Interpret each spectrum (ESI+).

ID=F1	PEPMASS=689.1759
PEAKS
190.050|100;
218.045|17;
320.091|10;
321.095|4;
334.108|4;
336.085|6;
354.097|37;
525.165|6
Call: Formula candidates: C38H29N2O11+ 0.14. Energy setting: 27.5.

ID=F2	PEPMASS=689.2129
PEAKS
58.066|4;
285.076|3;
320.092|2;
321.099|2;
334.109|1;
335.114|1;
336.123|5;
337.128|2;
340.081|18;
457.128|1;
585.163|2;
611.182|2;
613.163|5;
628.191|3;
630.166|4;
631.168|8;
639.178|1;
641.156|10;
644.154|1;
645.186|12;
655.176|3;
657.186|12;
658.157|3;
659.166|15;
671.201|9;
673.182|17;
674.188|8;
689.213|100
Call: Precursor loses CH4O to 657.186. Formula candidates: C39H33N2O10+ 0.12. Energy setting: 27.5.

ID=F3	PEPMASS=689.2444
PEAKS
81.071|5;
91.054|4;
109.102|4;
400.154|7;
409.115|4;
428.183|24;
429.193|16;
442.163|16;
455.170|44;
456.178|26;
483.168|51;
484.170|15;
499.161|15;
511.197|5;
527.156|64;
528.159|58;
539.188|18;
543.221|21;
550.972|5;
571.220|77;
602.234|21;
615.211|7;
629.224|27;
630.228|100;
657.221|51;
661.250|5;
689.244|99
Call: Precursor loses CH4O to 657.221, C2H4O2 to 629.224. Energy setting: 27.5.

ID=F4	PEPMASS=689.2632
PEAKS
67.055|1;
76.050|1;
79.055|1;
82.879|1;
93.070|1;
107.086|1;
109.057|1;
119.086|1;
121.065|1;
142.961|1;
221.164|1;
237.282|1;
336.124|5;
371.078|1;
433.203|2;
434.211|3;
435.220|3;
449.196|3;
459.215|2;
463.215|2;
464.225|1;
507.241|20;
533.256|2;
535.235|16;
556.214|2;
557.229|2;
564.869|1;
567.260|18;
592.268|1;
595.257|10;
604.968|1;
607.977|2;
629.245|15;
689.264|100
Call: By mass alone: 119.086 C9H11+, 107.086 C8H11+, 93.070 C7H9+. Energy setting: 27.5.

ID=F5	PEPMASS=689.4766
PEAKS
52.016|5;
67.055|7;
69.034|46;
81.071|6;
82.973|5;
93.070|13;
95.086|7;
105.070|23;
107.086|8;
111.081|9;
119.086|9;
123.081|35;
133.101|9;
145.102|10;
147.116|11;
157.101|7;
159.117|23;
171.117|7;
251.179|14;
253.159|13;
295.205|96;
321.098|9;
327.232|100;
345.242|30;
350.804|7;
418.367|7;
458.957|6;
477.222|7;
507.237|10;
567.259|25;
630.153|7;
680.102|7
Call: By mass alone: 159.117 C12H15+, 123.081 C8H11O+, 105.070 C8H9+. Energy setting: 27.5.

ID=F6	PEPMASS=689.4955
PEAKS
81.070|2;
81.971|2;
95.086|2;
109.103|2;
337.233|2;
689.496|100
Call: Assigned ions: 95.086 C7H11+, 81.070 C6H9+. [M+Na]+ of C39H70O8; a weak lead is Uvaribonin, CCCCCCCCCCCCC(O)C1CCC(C(CC(O)CCCCCCCCCC(O)CCC2=CC(C)OC2=O)OC(C)=O)O1 or something close to it. Energy setting: 27.5.

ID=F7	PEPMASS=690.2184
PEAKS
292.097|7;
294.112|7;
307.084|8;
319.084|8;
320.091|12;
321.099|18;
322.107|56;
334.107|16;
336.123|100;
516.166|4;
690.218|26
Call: Formula candidates: C36H36NO13+ 0.53. If C36H36NO13+: assigned ions: 336.123 C20H18NO4+, 334.107 C20H16NO4+, 322.107 C19H16NO4+, 320.091 C19H14NO4+, 294.112 C18H16NO3+, 292.097 C18H14NO3+. Energy setting: 27.5.

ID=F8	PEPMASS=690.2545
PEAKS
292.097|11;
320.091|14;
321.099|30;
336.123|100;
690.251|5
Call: Formula candidates: C37H40NO12+ 0.56. If C37H40NO12+: assigned ions: 336.123 C20H18NO4+, 320.091 C19H14NO4+, 292.097 C18H14NO3+. Energy setting: 27.5.

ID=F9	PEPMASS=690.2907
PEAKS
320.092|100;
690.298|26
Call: Formula candidates: C38H44NO11+ 0.37. Energy setting: 27.5.

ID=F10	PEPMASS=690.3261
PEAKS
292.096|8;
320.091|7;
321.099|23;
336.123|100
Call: Formula candidates: C39H48NO10+ 0.28. Energy setting: 27.5.

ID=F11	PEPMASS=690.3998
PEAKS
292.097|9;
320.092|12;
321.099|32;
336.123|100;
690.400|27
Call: Formula candidates: C41H56NO8+ 0.45. Energy setting: 27.5.

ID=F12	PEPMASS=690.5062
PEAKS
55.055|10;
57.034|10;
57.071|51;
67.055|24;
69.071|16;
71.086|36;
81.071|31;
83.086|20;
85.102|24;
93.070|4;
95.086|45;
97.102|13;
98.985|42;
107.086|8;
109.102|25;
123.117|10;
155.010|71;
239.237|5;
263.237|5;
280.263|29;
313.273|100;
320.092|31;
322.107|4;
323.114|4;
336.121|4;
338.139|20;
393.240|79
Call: Fragments: 393.240 C19H38O6P+, 313.273 C19H37O3+, 155.010 C3H8O5P+, 98.985 H4O4P+, 95.086 C7H11+, 57.071 C4H9+. Ion C37H73NO8P+, likely [M+H]+ of C37H72NO8P; structure open. Class: Glycerophospholipids. Confidence 0.83. Energy setting: 27.5.

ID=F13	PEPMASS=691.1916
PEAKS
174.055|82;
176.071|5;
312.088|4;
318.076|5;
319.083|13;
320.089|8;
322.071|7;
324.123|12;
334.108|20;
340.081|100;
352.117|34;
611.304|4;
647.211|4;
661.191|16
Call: Formula candidates: C38H31N2O11+ 0.12. Energy setting: 27.5.

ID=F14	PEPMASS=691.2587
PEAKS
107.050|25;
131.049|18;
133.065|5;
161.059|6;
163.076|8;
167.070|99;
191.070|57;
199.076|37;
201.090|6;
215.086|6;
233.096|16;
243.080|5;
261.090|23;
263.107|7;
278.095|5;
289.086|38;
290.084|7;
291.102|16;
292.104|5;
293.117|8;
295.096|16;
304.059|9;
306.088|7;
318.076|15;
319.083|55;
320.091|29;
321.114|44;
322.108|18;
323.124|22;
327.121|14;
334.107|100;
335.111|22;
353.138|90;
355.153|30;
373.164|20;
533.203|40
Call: By mass alone: 107.050 C7H7O+. Energy setting: 27.5.

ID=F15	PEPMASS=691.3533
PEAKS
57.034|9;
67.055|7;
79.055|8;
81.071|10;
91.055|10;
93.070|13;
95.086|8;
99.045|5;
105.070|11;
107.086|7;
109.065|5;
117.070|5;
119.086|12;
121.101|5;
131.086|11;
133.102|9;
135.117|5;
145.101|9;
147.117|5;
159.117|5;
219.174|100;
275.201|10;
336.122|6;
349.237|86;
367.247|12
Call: Precursor loses C12H20O10 to 367.247. Fragment formulas: 349.237 C21H33O4+, 219.174 C15H23O+, 93.070 C7H9+. Tentative composition C33H55O15+. Confidence 0.77. Energy setting: 27.5.

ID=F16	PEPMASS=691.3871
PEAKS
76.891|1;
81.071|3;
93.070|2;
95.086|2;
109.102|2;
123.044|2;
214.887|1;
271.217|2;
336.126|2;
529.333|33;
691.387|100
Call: Precursor loses C6H10O5 to 529.333. By mass alone: 109.102 C8H13+, 95.086 C7H11+, 93.070 C7H9+. Energy setting: 27.5.

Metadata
Study organism: Coptis chinensis
MS platform: Q Exactive
Study: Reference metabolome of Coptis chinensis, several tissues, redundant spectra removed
